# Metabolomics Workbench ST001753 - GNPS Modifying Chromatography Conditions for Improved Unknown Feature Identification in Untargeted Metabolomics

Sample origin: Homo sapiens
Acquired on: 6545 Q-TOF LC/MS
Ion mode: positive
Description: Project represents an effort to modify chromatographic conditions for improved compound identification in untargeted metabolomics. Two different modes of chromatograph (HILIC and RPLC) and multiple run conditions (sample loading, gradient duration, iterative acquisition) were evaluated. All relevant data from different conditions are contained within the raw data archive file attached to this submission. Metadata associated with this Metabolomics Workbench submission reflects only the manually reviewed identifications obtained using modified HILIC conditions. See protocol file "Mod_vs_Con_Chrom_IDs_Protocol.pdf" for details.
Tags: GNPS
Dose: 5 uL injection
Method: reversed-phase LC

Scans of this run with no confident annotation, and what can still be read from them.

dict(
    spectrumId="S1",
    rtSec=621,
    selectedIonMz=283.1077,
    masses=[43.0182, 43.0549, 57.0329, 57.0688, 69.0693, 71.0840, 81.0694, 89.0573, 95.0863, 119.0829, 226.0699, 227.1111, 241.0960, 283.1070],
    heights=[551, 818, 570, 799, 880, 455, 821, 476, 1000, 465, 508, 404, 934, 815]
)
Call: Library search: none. Tentative formulas, best first: C16H15N2O3+ (65% of fragment height). Top candidate: [M+H]+ of C16H14N2O3. Under C16H15N2O3+: main product ions: 241.0960 C14H13N2O2+, 81.0694 C6H9+, 69.0693 C5H9+, 57.0688 C4H9+, 57.0329 C3H5O+, 43.0549 C3H7+, 43.0182 C2H3O+. Neutral losses: C2H2O to 241.0960.

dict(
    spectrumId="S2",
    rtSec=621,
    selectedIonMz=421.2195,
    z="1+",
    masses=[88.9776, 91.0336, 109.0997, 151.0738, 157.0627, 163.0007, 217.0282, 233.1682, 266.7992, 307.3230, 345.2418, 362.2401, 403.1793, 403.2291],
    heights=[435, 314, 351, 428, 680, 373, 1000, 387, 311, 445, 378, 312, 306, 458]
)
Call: Best ion formula, uncertain: C21H34NaO7+.

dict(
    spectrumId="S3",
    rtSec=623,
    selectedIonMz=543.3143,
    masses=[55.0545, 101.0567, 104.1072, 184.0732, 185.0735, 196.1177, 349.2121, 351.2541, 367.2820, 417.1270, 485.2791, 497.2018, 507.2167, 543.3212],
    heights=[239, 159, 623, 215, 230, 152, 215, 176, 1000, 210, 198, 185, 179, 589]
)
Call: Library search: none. No confident formula. Neutral losses: C6H8O6 to 367.2820. By mass alone: 104.1072 C5H14NO+, 55.0545 C4H7+.

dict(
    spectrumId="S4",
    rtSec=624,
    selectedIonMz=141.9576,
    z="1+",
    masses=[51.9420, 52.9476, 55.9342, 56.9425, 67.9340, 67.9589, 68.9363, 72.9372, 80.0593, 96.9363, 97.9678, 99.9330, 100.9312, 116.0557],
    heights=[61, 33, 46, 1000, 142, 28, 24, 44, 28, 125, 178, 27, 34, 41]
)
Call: Reads as inorganic or metal-containing ion.

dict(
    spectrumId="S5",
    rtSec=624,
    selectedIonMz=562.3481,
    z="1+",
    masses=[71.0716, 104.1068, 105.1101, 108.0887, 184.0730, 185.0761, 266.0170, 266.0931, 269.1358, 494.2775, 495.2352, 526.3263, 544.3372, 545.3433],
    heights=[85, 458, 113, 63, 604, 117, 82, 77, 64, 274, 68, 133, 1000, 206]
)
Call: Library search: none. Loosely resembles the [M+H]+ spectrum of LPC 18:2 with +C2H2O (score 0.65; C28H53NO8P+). Tentative formulas, best first: C30H48N3O7+ (82% of fragment height); C28H49N3NaO7+ (79% of fragment height). Neutral losses: H2O to 544.3372, 2 H2O to 526.3263. By mass alone: 104.1068 C5H14NO+.

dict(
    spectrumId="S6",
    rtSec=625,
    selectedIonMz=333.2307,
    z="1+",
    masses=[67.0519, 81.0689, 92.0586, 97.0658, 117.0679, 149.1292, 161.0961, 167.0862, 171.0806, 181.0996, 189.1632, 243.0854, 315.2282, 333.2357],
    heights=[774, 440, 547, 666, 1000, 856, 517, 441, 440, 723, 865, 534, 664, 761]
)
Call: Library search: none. No confident formula. By mass alone: 97.0658 C6H9O+.

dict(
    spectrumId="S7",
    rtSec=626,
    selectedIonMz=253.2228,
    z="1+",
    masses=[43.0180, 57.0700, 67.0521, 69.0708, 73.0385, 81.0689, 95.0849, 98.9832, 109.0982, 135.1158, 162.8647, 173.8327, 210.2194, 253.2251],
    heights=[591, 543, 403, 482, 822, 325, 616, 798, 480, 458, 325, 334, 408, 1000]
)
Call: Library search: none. No confident formula. By mass alone: 43.0180 C2H3O+.

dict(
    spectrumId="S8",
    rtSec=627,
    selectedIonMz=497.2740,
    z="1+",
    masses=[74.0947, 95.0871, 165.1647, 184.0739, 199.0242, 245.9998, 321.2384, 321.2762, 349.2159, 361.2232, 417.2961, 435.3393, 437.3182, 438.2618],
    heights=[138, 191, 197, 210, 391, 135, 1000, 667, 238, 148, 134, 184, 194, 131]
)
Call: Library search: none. No confident formula. By mass alone: 165.1647 C12H21+.

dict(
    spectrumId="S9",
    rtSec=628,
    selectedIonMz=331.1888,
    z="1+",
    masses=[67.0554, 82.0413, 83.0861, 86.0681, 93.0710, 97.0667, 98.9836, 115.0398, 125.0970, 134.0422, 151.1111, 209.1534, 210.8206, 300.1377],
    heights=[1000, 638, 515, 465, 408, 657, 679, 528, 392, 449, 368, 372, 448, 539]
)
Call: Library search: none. No confident formula. By mass alone: 125.0970 C8H13O+, 83.0861 C6H11+, 67.0554 C5H7+.

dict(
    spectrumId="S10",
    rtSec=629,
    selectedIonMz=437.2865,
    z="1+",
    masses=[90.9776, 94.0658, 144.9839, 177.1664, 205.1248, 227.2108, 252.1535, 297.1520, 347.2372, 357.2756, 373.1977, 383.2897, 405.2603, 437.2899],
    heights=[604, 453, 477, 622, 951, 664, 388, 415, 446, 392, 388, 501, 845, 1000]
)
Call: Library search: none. No confident formula. Neutral losses: CH4O to 405.2603. By mass alone: 94.0658 C6H8N+.

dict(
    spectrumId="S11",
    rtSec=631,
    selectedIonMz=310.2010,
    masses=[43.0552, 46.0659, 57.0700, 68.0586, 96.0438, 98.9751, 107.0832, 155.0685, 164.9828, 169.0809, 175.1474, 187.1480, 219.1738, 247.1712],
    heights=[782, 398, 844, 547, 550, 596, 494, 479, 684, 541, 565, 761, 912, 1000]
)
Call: Best ion formula, uncertain: C17H28NO4+.

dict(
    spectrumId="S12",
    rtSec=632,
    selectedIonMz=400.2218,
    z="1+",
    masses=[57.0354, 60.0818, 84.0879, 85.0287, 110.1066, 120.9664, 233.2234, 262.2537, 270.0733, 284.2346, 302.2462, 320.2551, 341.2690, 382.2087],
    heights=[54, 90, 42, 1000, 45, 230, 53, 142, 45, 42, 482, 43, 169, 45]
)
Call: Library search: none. No confident formula. Neutral losses: H3PO4 to 302.2462. By mass alone: 85.0287 C4H5O2+, 60.0818 C3H10N+.

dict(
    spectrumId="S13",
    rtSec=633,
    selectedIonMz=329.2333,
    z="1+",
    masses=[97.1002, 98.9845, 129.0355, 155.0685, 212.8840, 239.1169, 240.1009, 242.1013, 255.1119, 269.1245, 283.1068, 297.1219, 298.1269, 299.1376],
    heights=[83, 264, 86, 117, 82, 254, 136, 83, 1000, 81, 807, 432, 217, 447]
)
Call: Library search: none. No confident formula. By mass alone: 97.1002 C7H13+.

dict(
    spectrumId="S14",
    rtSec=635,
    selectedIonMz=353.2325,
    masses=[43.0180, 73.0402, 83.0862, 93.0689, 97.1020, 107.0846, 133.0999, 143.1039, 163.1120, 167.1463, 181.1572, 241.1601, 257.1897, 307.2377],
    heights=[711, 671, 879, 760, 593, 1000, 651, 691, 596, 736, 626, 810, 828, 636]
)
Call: Composition C20H33O5+; not identified further.

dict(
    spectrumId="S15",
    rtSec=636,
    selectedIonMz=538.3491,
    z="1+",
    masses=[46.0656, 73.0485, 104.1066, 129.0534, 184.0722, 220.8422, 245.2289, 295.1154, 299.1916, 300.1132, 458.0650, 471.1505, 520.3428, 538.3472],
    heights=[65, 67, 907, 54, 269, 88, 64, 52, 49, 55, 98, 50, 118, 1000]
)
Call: Likely the lipid LPC 18:1;O (C26H52NO8P, [M+H]+).
Assigned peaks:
  46.0656 = C2H8N+
  104.1066 = C5H14NO+
  129.0534 = C6H9O3+
  184.0722 = C5H15NO4P+
  520.3428 = C26H51NO7P+ (H2O lost)
  538.3472 = precursor

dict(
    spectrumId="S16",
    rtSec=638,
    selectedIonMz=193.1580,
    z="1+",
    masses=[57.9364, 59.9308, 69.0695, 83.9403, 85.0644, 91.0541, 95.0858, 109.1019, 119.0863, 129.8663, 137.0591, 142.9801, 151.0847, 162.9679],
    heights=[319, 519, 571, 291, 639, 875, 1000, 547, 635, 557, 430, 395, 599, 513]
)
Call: Best ion formula, uncertain: C13H21O+.
Assigned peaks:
  69.0695 = C5H9+
  85.0644 = C5H9O+
  91.0541 = C7H7+
  95.0858 = C7H11+ (C6H10O lost)
  109.1019 = C8H13+ (C5H8O lost)
  119.0863 = C9H11+ (C4H10O lost)
Chance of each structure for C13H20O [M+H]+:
  Damascone, CC=CC(=O)C1=C(C)CCCC1(C)C, p=0.23
  Myrac aldehyde, CC(C)=CCCC1=CCC(C=O)CC1, p=0.10
  CC1(C)CCCC2=C1CC(C=O)CC2, p=0.08
  something else, p=0.59

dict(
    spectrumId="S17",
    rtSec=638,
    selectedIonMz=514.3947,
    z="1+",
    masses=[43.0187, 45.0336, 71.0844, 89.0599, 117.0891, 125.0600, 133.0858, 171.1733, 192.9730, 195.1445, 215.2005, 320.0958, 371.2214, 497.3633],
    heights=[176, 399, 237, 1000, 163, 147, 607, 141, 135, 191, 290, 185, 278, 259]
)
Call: Likely formula C25H52O9 ([M+NH4]+, ion C25H56NO9+).
Assigned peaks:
  43.0187 = C2H3O+
  45.0336 = C2H5O+
  71.0844 = C5H11+
  89.0599 = C4H9O2+
  125.0600 = C7H9O2+
  133.0858 = C6H13O3+
  171.1733 = C11H23O+
  215.2005 = C13H27O2+
Chance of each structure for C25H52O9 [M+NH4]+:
  CCCCCCCCCOCCOCCOCCOCCOCCOCCOCCOCCO, p=0.46
  CCCCCCCCCC(O)COCCOCCOCCOCCOCCOCCOCCO, p=0.04
  something else, p=0.50

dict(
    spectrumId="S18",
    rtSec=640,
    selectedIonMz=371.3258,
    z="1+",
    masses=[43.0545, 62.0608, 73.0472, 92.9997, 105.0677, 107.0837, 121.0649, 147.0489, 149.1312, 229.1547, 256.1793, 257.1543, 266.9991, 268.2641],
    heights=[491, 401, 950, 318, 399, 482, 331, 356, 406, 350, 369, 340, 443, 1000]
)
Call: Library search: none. No confident formula. By mass alone: 62.0608 C2H8NO+, 43.0545 C3H7+.

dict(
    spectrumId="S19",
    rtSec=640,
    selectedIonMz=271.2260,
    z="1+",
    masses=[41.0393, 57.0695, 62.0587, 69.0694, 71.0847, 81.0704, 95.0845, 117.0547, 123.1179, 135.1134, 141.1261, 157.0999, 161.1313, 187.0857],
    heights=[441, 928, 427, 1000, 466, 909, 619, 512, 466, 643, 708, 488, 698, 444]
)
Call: Best ion formula, uncertain: C16H31O3+.
Assigned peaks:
  41.0393 = C3H5+
  57.0695 = C4H9+
  69.0694 = C5H9+
  71.0847 = C5H11+
  81.0704 = C6H9+
  95.0845 = C7H11+
  117.0547 = C5H9O3+
  123.1179 = C9H15+
  141.1261 = C9H17O+

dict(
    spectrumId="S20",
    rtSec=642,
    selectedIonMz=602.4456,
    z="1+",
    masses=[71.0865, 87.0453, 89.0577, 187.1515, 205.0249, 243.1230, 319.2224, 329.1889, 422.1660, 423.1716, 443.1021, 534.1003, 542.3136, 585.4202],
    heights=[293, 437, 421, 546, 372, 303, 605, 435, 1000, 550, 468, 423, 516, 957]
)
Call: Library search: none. No confident formula. Neutral losses: NH3 to 585.4202. By mass alone: 71.0865 C5H11+.

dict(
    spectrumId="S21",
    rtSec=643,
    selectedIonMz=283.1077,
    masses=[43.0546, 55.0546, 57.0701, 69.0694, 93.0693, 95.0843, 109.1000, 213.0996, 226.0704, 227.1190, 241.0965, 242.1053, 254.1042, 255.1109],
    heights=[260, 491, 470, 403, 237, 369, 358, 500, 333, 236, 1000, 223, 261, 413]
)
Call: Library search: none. No confident formula. Neutral losses: CO to 255.1109, C2H2O to 241.0965. By mass alone: 93.0693 C7H9+, 69.0694 C5H9+, 57.0701 C4H9+, 55.0546 C4H7+, 43.0546 C3H7+.

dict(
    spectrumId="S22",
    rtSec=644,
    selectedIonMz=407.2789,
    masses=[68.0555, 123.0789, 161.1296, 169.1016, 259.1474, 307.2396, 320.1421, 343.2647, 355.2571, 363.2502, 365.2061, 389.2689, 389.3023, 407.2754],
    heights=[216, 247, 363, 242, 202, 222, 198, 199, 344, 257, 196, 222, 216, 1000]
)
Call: Best ion formula, uncertain: C24H39O5+. Much of the strong signal is not assigned to this ion.

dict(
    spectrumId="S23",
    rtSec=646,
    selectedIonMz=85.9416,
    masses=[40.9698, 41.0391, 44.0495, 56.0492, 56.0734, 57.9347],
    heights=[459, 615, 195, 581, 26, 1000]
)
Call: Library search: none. No confident formula.

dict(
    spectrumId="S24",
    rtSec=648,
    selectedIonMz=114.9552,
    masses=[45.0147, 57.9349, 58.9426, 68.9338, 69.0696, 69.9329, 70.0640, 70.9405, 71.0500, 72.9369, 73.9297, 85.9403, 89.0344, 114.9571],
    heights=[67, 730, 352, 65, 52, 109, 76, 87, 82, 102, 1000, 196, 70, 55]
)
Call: Reads as inorganic or metal-containing ion.

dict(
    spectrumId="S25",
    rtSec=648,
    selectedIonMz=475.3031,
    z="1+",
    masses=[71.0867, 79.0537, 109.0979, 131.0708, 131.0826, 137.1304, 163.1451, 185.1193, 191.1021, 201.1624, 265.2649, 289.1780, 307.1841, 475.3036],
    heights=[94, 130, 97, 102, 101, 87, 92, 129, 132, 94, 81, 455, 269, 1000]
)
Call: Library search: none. No confident formula. By mass alone: 131.0708 C6H11O3+, 79.0537 C6H7+.

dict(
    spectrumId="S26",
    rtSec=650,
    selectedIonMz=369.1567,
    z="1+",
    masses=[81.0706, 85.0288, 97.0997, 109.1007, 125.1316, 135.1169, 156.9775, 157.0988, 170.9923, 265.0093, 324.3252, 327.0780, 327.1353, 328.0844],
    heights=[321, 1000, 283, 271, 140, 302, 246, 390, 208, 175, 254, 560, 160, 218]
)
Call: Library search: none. No confident formula. By mass alone: 135.1169 C10H15+, 125.1316 C9H17+, 109.1007 C8H13+, 85.0288 C4H5O2+, 81.0706 C6H9+.

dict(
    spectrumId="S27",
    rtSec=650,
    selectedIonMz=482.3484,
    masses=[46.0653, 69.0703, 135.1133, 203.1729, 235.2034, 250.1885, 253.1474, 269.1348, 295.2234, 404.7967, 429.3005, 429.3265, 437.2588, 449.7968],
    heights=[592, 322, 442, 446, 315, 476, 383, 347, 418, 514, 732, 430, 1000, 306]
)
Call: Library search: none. No confident formula. By mass alone: 69.0703 C5H9+, 46.0653 C2H8N+.

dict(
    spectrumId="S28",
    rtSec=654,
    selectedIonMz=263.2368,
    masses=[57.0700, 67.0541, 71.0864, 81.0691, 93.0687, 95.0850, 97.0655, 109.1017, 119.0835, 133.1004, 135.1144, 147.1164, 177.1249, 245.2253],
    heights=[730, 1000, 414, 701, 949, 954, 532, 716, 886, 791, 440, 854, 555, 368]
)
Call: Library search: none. No confident formula. Neutral losses: H2O to 245.2253. By mass alone: 147.1164 C11H15+, 109.1017 C8H13+, 97.0655 C6H9O+, 95.0850 C7H11+, 71.0864 C5H11+, 67.0541 C5H7+, 57.0700 C4H9+.

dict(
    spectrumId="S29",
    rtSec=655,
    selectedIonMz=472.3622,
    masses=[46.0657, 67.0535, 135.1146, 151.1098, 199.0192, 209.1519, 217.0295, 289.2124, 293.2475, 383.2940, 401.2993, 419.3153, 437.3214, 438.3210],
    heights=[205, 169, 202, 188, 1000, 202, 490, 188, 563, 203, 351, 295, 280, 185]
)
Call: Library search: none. No confident formula. By mass alone: 46.0657 C2H8N+.
